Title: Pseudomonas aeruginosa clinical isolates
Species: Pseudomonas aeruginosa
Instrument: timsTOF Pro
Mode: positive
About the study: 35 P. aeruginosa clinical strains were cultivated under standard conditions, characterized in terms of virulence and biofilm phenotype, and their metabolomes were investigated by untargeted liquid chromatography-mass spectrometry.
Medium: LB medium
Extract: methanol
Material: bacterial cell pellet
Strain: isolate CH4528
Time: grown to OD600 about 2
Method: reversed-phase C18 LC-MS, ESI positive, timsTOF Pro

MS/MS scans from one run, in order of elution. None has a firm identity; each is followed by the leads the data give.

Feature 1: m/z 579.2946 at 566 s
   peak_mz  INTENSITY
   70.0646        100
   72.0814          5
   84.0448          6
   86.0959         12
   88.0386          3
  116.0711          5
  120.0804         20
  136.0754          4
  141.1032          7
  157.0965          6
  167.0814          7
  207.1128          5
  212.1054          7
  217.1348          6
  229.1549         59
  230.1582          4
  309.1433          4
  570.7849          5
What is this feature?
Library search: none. No confident formula. Small ions: 167.0814 C8H11N2O2+, 120.0804 C8H10N+, 86.0959 C5H12N+, 84.0448 C4H6NO+, 70.0646 C4H8N+. Often a marker: 120.0804 (phenylalanine immonium), 70.0646 (proline immonium); isomers are possible.

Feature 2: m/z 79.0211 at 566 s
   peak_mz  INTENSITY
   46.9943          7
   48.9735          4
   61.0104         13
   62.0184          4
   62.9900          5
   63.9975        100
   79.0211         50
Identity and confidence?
[M+H]+ of C2H6OS, probably Dimethyl sulfoxide, C[S+](C)[O-].
Fragment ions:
- 46.9943 CH3S+ (loss of CH4O)
- 48.9735 HOS+ (loss of C2H6)
- 61.0104 C2H5S+ (loss of H2O)
- 62.9900 CH3OS+ (loss of CH4)
- 79.0211 C2H7OS+ precursor
Ranked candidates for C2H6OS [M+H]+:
- Dimethyl sulfoxide, C[S+](C)[O-]: 78%
- not listed: 22%

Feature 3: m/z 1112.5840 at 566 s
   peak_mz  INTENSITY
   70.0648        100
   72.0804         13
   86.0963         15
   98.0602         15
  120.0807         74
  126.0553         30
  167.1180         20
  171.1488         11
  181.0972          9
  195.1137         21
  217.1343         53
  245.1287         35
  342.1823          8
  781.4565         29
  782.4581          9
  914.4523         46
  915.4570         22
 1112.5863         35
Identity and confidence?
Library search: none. No confident formula. Small ions: 167.1180 C9H15N2O+, 126.0553 C6H8NO2+, 120.0807 C8H10N+, 98.0602 C5H8NO+, 86.0963 C5H12N+, 72.0804 C4H10N+, 70.0648 C4H8N+. Often a marker: 120.0807 (phenylalanine immonium), 86.0963 (leucine or isoleucine immonium), 70.0648 (proline immonium); isomers are possible.
